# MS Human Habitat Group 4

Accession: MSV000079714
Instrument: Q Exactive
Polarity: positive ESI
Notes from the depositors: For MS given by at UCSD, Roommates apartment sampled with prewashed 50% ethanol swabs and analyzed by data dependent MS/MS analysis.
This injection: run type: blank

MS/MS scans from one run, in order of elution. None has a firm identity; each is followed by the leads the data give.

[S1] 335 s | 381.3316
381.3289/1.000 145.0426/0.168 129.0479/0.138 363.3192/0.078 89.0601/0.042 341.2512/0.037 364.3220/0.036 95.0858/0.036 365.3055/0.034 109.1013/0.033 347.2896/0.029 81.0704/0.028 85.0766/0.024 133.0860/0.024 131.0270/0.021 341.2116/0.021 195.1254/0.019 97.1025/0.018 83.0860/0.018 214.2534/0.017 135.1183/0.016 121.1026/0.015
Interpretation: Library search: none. No confident formula. Fragments with one fitting formula: 109.1013 C8H13+, 95.0858 C7H11+, 89.0601 C4H9O2+, 85.0766 C4H9N2+, 83.0860 C6H11+, 81.0704 C6H9+.

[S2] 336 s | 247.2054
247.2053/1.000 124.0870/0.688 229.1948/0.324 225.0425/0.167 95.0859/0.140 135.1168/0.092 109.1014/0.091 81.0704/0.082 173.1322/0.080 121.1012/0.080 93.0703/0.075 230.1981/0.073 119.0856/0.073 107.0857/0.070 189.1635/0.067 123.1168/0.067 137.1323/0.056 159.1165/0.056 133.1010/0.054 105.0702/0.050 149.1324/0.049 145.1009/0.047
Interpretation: Composition C17H27O+; not identified further. May be an in-source fragment. Estimated probability 1.00.
Peaks: 81.0704 C6H9+; 93.0703 C7H9+; 95.0859 C7H11+; 105.0702 C8H9+; 107.0857 C8H11+; 109.1014 C8H13+; 119.0856 C9H11+; 121.1012 C9H13+; 123.1168 C9H15+; 133.1010 C10H13+; 135.1168 C10H15+; 137.1323 C10H17+; 145.1009 C11H13+; 149.1324 C11H17+ (loss of C6H10O); 159.1165 C12H15+ (loss of C5H12O); 173.1322 C13H17+ (loss of C4H10O); 189.1635 C14H21+ (loss of C3H6O); 229.1948 C17H25+ (loss of H2O); 247.2053 precursor

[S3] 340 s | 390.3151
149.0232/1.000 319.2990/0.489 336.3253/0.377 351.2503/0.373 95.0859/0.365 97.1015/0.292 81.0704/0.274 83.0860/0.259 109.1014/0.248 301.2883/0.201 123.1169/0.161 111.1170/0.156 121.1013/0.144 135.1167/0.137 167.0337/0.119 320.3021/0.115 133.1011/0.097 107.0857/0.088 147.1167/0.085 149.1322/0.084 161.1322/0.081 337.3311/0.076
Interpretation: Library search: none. No confident formula. Fragments with one fitting formula: 161.1322 C12H17+, 149.1322 C11H17+, 147.1167 C11H15+, 135.1167 C10H15+, 133.1011 C10H13+, 123.1169 C9H15+, 121.1013 C9H13+, 111.1170 C8H15+, 109.1014 C8H13+, 107.0857 C8H11+, 97.1015 C7H13+, 95.0859 C7H11+, 83.0860 C6H11+, 81.0704 C6H9+.

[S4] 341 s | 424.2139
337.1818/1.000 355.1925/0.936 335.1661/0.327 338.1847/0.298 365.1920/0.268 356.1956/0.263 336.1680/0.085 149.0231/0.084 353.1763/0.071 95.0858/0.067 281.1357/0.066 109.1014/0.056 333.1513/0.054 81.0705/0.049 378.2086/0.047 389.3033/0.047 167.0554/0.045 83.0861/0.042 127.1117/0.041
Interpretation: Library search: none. No confident formula. Fragments with one fitting formula: 109.1014 C8H13+, 95.0858 C7H11+.

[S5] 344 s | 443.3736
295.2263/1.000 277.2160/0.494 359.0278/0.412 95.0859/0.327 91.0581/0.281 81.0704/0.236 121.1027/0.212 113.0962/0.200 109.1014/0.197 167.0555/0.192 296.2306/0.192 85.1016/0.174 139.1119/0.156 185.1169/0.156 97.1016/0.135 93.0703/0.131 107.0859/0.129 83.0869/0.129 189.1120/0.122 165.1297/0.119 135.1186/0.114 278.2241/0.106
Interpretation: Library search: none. No confident formula. Fragments with one fitting formula: 109.1014 C8H13+, 107.0859 C8H11+, 97.1016 C7H13+, 95.0859 C7H11+, 93.0703 C7H9+, 85.1016 C6H13+, 81.0704 C6H9+.

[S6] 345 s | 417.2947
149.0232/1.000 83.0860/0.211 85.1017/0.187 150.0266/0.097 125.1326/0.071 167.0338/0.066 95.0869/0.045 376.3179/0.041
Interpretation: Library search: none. No confident formula. Fragments with one fitting formula: 125.1326 C9H17+, 85.1017 C6H13+, 83.0860 C6H11+.

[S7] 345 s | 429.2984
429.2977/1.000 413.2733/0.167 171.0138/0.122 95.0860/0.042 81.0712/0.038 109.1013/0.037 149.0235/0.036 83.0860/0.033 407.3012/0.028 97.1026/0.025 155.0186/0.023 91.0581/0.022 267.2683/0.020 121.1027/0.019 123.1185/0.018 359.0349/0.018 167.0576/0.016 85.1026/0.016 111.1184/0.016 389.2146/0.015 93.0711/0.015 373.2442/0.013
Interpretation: Tentative composition C22H46KO5+. Another ion of the same compound would help confirm this.

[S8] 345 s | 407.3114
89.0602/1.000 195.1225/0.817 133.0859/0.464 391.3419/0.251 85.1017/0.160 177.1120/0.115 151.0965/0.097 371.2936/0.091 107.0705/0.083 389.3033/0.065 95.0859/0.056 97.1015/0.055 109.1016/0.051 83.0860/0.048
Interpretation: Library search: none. Tentative formulas, best first: C20H43N2O6+ 0.85. The first would be C20H42N2O6 as [M+H]+. Under C20H43N2O6+: fragment formulas: 389.3033 C20H41N2O5+, 195.1225 C8H19O5+, 177.1120 C8H17O4+, 151.0965 C6H15O4+, 133.0859 C6H13O3+, 109.1016 C8H13+, 107.0705 C4H11O3+, 97.1015 C7H13+, 95.0859 C7H11+, 89.0602 C4H9O2+, 85.1017 C6H13+, 83.0860 C6H11+.

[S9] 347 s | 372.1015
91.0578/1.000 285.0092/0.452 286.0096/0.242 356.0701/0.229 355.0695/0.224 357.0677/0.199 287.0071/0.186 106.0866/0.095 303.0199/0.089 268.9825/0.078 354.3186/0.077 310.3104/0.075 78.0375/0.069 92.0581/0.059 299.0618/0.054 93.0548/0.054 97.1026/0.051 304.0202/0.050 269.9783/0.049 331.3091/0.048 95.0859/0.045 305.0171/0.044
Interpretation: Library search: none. No confident formula. Fragments with one fitting formula: 106.0866 C4H12NO2+, 93.0548 C3H9O3+.

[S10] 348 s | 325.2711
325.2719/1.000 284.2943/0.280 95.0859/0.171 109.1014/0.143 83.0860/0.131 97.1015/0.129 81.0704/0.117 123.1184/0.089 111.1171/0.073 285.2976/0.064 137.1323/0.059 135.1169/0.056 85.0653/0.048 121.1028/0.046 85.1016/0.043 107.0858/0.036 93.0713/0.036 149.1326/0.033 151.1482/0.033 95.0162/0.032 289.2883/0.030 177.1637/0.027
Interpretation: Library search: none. No confident formula. Fragments with one fitting formula: 111.1171 C8H15+, 109.1014 C8H13+, 107.0858 C8H11+, 97.1015 C7H13+, 95.0859 C7H11+, 85.1016 C6H13+, 85.0653 C5H9O+, 83.0860 C6H11+, 81.0704 C6H9+.

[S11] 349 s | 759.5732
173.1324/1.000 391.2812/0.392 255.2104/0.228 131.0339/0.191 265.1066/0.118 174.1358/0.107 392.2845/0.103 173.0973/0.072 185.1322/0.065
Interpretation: Tentative composition C39H81O13+. The selected precursor is its M+2 isotope peak. Estimated probability 0.63.

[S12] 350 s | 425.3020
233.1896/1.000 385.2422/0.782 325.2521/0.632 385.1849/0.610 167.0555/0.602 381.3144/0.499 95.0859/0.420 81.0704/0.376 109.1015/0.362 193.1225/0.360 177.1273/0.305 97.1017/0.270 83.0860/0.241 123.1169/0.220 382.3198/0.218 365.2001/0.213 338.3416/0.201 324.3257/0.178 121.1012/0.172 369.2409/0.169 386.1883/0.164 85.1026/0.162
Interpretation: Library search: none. No confident formula. Mass differences fit CO2 to 381.3144, C4H8 to 369.2409. Fragments with one fitting formula: 123.1169 C9H15+, 121.1012 C9H13+, 109.1015 C8H13+, 97.1017 C7H13+, 95.0859 C7H11+, 83.0860 C6H11+, 81.0704 C6H9+.

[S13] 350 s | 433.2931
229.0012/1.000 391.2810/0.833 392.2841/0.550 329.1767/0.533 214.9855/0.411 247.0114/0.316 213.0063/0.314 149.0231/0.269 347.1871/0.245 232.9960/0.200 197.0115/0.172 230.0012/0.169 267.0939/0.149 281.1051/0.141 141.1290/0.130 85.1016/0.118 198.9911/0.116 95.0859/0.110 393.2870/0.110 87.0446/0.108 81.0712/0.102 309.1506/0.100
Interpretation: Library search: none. No confident formula. Fragments with one fitting formula: 95.0859 C7H11+, 87.0446 C4H7O2+, 85.1016 C6H13+.

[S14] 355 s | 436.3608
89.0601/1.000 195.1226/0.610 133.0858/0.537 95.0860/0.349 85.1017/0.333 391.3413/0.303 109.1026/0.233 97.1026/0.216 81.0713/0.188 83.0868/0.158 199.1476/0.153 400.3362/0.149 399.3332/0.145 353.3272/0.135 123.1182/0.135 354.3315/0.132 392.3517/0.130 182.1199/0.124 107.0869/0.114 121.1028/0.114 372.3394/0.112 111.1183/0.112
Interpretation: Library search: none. Tentative formulas, best first: C23H50NO6+ 0.33. Mass differences fit CH3NO to 391.3413. Fragments with one fitting formula: 95.0860 C7H11+, 89.0601 C4H9O2+, 85.1017 C6H13+.

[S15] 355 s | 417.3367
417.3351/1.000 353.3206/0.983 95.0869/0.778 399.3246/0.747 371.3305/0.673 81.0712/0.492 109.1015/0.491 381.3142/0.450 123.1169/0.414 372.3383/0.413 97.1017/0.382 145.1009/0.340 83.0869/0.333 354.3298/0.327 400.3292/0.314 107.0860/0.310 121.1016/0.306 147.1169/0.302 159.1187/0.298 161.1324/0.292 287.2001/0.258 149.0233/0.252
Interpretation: Likely formula C27H44O3 ([M+H]+, ion C27H45O3+). Estimated probability 0.88.
Peaks: 97.1017 C7H13+; 107.0860 C8H11+; 109.1015 C8H13+; 121.1016 C9H13+; 123.1169 C9H15+; 145.1009 C11H13+; 147.1169 C11H15+; 149.0233 C8H5O3+; 161.1324 C12H17+; 287.2001 C19H27O2+; 353.3206 C26H41+ (loss of CH2O2 + H2O); 354.3298 C26H42+•; 371.3305 C26H43O+ (loss of CH2O2); 372.3383 C26H44O+•; 381.3142 C27H41O+ (loss of 2 H2O); 399.3246 C27H43O2+ (loss of H2O); 417.3351 precursor
